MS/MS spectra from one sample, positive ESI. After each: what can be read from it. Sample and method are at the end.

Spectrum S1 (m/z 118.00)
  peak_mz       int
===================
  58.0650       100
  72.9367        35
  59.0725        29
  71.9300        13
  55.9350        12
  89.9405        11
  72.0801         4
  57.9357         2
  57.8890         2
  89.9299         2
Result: Reads as inorganic or metal-containing ion. RT 2.7 min.

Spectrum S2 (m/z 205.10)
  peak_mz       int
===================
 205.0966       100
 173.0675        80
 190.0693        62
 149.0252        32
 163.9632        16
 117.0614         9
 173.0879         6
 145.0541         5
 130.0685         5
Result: Reads as inorganic or metal-containing ion. This scan alone may not settle the call. RT 2.7 min.

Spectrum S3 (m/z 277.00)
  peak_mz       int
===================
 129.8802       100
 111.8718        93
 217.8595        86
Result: Reads as inorganic or metal-containing ion. This scan alone may not settle the call. RT 2.7 min.

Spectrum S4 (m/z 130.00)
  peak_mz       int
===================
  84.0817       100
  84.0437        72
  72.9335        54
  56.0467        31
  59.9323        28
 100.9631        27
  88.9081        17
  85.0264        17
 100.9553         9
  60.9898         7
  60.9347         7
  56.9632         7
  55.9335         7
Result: Reads as inorganic or metal-containing ion. This scan alone may not settle the call. RT 2.7 min.

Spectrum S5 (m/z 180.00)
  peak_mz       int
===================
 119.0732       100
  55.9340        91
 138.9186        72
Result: Reads as inorganic or metal-containing ion. This scan alone may not settle the call. RT 2.7 min.

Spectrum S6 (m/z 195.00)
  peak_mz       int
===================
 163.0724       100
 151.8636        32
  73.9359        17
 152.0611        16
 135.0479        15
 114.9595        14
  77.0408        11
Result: Reads as inorganic or metal-containing ion. This scan alone may not settle the call. RT 2.7 min.

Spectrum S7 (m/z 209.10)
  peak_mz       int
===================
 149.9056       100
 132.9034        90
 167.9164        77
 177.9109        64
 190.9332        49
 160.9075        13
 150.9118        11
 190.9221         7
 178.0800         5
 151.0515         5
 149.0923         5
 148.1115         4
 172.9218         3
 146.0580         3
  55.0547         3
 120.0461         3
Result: Reads as inorganic or metal-containing ion. The spectrum may be mixed. RT 2.7 min.

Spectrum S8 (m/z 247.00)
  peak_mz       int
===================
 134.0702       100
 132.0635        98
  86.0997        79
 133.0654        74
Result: Reads as inorganic or metal-containing ion. This scan alone may not settle the call. RT 2.7 min.

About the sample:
Species: Mus musculus
MS platform: ABI Sciex 5600 TripleTOF
Preparation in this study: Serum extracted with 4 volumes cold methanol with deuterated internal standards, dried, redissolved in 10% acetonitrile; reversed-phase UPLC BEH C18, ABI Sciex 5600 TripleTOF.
Sample metadata: treatment: none (chow diet); genotype: Ahr heterozygous (Ahr+/-); material: serum; chromatography: Reversed phase; ACQUITY UPLC BEH C18 (100 x 2.1mm,1.7um)
Dataset: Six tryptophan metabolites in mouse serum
